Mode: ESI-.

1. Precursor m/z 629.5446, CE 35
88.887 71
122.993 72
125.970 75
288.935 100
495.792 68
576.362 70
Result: Likely inorganic or metal-containing ion. Confidence 0.65. RT = 531 s

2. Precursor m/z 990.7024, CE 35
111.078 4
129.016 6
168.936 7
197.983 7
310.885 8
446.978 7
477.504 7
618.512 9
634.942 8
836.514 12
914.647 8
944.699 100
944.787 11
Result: Precursor loses CH2O2 to 944.699. Ion formula probably C53H100NO15-. A better scan would help confirm this. Confidence 0.77. RT = 532 s

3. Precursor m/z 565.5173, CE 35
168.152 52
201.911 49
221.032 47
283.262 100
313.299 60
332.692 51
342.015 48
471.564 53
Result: Ion formula probably C36H69O4-. A better scan would help confirm this. Much of the strong signal is not assigned to this ion. RT = 532 s

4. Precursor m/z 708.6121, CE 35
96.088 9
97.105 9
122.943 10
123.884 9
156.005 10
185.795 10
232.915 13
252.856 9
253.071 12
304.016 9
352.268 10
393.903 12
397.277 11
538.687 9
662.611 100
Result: Tentatively the lipid Cer 42:2;O3 (C42H81NO4, [M+HCOO]-). A better scan would help confirm this. Confidence 0.67. RT = 532 s

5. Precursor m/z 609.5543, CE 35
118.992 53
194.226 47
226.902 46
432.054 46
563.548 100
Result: Precursor loses CH2O2 to 563.548. Ion formula C37H73N2O4-; adduct and structure open. A better scan would help confirm this. Much of the strong signal is not assigned to this ion. RT = 533 s

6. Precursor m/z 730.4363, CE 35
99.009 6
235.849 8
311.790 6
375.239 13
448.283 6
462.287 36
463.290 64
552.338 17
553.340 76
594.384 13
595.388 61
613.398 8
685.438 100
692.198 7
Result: Candidate ion formulas, none certain: C37H64NO13-, score 0.22. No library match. RT = 534 s

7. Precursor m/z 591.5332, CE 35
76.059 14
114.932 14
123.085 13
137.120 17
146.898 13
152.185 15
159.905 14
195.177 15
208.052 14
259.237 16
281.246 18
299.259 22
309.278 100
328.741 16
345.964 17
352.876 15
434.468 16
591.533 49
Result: Peaks explained: 309.278 C20H37O2-, 299.259 C18H35O3-, 281.246 C18H33O2-. Ion C38H71O4-, likely [M-H]- of C38H72O4; structure open. RT = 534 s

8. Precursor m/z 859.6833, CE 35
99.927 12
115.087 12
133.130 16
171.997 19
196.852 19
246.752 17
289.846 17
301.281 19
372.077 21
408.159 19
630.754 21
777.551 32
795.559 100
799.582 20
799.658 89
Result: Precursor loses C2H4O2 to 799.658. Ion formula probably C48H94N2O8P-. What was isolated is the M+2 isotope of that ion. RT = 534 s

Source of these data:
Source: Homo sapiens
Acquired on: Obitrap ID-X Tribrid
Decomposition stage: Skeletonised
Time: 834 days post-mortem
Method: HILIC, negative ESI, metabolomics
Clinical group: deceased body donor
Material: tibial bone
Study: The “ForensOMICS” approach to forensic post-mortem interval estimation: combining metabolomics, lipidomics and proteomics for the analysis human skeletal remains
